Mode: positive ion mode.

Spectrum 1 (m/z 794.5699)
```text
184.0734 | 100;
185.0772 | 34;
186.0770 | 10;
264.2698 | 10;
266.2510 | 11;
482.5305 | 15 "C32H68NO+";
605.5526 | 31 "C39H73O4+";
606.5552 | 25;
607.5560 | 15;
653.5563 | 25;
654.5502 | 15;
655.5671 | 12 "C43H75O4+";
790.6177 | 14;
792.5770 | 9
```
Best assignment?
Best ion formula, uncertain: C45H81NO8P+. Retention 9.0 min.

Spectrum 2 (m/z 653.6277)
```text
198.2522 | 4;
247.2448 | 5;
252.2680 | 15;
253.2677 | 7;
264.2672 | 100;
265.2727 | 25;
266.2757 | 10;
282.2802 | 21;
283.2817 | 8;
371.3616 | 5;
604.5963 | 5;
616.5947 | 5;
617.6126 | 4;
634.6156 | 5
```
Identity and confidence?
Best ion formula, uncertain: C41H82NO4+. What was isolated is the M+1 isotope of that ion. Retention 11.4 min.

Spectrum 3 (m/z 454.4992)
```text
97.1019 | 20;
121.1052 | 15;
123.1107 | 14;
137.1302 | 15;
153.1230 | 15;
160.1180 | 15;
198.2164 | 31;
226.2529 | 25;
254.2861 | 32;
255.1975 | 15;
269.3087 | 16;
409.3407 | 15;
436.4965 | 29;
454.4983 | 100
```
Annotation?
Best ion formula, uncertain: C30H64NO+. This scan alone may not settle the call. Much of the strong signal is not assigned to this ion. Retention 9.8 min.

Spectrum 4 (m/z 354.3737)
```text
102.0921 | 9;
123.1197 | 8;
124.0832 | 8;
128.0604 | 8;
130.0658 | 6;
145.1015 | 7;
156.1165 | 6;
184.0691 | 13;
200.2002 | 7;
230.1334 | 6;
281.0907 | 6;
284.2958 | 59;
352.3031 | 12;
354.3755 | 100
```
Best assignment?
Ion C23H48NO+, likely [M+H]+ of C23H47NO; structure open. Retention 10.5 min.

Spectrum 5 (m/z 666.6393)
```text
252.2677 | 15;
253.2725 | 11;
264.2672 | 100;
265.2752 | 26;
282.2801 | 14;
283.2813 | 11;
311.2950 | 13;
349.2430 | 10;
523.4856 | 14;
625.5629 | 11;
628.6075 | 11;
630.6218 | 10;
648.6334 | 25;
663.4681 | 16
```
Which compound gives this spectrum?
Composition C42H84NO4+; not identified further. Retention 10.9 min.

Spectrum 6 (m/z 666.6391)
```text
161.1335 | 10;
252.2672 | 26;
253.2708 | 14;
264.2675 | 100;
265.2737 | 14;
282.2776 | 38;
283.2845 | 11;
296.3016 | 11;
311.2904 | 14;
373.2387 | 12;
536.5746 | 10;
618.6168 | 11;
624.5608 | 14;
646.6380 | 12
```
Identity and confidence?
Best ion formula, uncertain: C42H84NO4+. Retention 10.9 min.

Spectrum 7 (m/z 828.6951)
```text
181.0491 | 8;
184.0735 | 100;
185.0818 | 7;
204.0838 | 10;
250.0599 | 7 "C7H13N3O5P+";
264.2655 | 14;
265.2732 | 10;
325.9767 | 8;
384.8358 | 8;
427.2024 | 7;
541.3219 | 7;
630.6136 | 10;
631.8557 | 7;
689.6481 | 8
```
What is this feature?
Best ion formula, uncertain: C47H95N3O6P+. Retention 6.6 min.

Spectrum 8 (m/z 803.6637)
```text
135.0062 | 8;
135.1101 | 10;
184.0741 | 100;
264.2647 | 7;
293.2977 | 8;
308.2920 | 8;
316.1928 | 7 "C19H26NO3+";
338.2132 | 9 "C22H28NO2+";
353.9395 | 8;
463.0061 | 7;
507.0260 | 7;
511.0894 | 7;
661.6164 | 17;
662.6216 | 15 "C39H85NO4P+"
```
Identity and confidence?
Probably SM 40:1;O3, C45H91N2O7P, as [M+H]+. Retention 6.9 min.

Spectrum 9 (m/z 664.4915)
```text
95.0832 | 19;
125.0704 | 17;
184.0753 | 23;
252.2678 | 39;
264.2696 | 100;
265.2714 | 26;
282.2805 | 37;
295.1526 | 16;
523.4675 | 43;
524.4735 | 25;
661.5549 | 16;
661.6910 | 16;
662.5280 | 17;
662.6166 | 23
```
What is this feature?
Best ion formula, uncertain: C35H71NO8P+. Retention 9.6 min.

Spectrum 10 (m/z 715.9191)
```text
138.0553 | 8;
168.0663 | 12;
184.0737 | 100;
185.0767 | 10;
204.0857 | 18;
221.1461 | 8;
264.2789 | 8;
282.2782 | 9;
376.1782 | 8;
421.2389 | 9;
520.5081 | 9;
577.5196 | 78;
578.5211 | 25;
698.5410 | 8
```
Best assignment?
Low-mass fragments fit 168.0663 C8H10NO3+, 138.0553 C7H8NO2+. No confident formula. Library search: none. Retention 7.2 min.

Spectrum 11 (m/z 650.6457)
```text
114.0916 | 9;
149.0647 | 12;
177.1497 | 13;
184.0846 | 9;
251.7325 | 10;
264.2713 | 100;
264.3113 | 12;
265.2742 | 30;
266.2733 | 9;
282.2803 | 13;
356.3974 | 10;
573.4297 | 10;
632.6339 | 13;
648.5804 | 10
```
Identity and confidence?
Composition C42H84NO3+; not identified further. Much of the strong signal is not assigned to this ion. Retention 9.2 min.

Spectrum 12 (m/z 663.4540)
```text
264.2677 | 39;
265.2715 | 13;
282.2784 | 13;
383.1362 | 14;
439.2023 | 29 "C26H32O4P+";
495.2660 | 100 "C30H40O4P+";
496.2669 | 23;
497.2696 | 17;
551.3310 | 80 "C34H48O4P+";
552.3347 | 34;
607.3906 | 65 "C38H56O4P+";
608.3971 | 19 "C38H57O4P+•";
661.6337 | 26;
663.4511 | 19 "C42H64O4P+ (precursor)"
```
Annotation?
Tentatively Tris(2,4-di-tert-butylphenyl)phosphate, CC(C)(C)c1ccc(OP(=O)(Oc2ccc(C(C)(C)C)cc2C(C)(C)C)Oc2ccc(C(C)(C)C)cc2C(C)(C)C)c(C(C)(C)C)c1 (C42H63O4P, [M+H]+). Class: Organic phosphoric acids and derivatives. Retention 11.5 min.
Chance of each structure for C42H63O4P [M+H]+: Tris(2,4-di-tert-butylphenyl)phosphate, CC(C)(C)c1ccc(OP(=O)(Oc2ccc(C(C)(C)C)cc2C(C)(C)C)Oc2ccc(C(C)(C)C)cc2C(C)(C)C)c(C(C)(C)C)c1, p=63% | tris(2,6-ditert-butylphenyl) phosphate, CC(C)(C)c1cccc(C(C)(C)C)c1OP(=O)(Oc1c(C(C)(C)C)cccc1C(C)(C)C)Oc1c(C(C)(C)C)cccc1C(C)(C)C, p=5% | tris(2,5-ditert-butylphenyl) phosphate, CC(C)(C)c1ccc(C(C)(C)C)c(OP(=O)(Oc2cc(C(C)(C)C)ccc2C(C)(C)C)Oc2cc(C(C)(C)C)ccc2C(C)(C)C)c1, p=4% | something else, p=28%

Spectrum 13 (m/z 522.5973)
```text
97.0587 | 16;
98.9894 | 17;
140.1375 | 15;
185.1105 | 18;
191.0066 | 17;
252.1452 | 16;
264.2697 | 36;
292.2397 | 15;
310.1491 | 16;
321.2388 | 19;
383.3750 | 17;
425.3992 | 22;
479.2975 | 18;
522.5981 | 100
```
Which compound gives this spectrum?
Best ion formula, uncertain: C36H76N+. Much of the strong signal is not assigned to this ion. Retention 7.9 min.

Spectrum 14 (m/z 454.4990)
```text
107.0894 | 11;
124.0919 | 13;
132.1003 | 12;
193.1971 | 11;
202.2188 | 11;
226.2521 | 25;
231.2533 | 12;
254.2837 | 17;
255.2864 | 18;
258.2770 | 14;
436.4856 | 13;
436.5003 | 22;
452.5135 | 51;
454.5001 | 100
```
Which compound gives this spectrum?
Best ion formula, uncertain: C30H64NO+. This scan alone may not settle the call. Much of the strong signal is not assigned to this ion. Retention 13.1 min.

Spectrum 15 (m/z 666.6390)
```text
121.1007 | 7 "C9H13+";
130.1630 | 7;
252.2713 | 22;
252.3033 | 6;
253.2774 | 11;
264.2693 | 100;
265.2760 | 31;
282.2787 | 17 "C18H36NO+";
283.2715 | 7;
311.3001 | 11;
618.6173 | 7 "C41H80NO2+";
625.5559 | 10;
630.6226 | 9 "C42H80NO2+";
663.6227 | 9
```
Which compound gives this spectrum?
Probably Cer 42:1;O3, C42H83NO4, as [M+H]+. Retention 10.4 min.

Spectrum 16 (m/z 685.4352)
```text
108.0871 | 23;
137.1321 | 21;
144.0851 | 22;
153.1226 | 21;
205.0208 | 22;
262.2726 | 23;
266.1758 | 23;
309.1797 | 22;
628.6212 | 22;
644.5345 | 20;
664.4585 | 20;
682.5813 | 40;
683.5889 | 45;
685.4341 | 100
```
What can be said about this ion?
Best ion formula, uncertain: C42H63NaO4P+. Another ion of the same compound would help confirm this. Retention 11.4 min.

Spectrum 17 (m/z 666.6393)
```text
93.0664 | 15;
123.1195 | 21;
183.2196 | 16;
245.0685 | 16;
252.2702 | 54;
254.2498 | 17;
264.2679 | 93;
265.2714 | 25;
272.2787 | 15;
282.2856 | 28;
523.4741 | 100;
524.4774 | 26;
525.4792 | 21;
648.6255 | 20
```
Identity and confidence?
Tentatively the lipid Cer 42:1;O3 (C42H83NO4, [M+H]+). Retention 9.4 min.

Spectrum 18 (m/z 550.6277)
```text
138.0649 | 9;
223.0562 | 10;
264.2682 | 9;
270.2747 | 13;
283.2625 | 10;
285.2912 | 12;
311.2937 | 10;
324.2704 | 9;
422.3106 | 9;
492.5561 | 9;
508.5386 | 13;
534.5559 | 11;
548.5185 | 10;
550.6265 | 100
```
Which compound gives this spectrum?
Best ion formula, uncertain: C38H80N+. Retention 10.0 min.

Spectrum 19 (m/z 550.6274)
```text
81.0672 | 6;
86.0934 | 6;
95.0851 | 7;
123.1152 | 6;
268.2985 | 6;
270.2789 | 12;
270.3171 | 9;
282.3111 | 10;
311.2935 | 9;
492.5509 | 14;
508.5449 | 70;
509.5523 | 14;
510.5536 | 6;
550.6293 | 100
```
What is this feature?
Best ion formula, uncertain: C38H80N+. This scan alone may not settle the call. Retention 12.2 min.

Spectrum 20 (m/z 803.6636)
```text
83.0842 | 11;
152.0181 | 13;
184.0740 | 100;
233.1586 | 11;
264.2700 | 12;
266.1765 | 10 "C15H24NO3+";
531.1499 | 10;
588.7350 | 11;
619.5948 | 13;
630.9475 | 12;
635.0886 | 11;
653.7282 | 13;
658.4940 | 11;
803.6593 | 15 "C45H92N2O7P+ (precursor)"
```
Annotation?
Tentatively the lipid SM 40:0;O4 (C45H93N2O8P, [M+H-H2O]+). Retention 6.3 min.

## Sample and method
Mass spectrometer: maXis
Run details: run type: blank
Title: CF Sputum vs. Food
Tags: sputum
MassIVE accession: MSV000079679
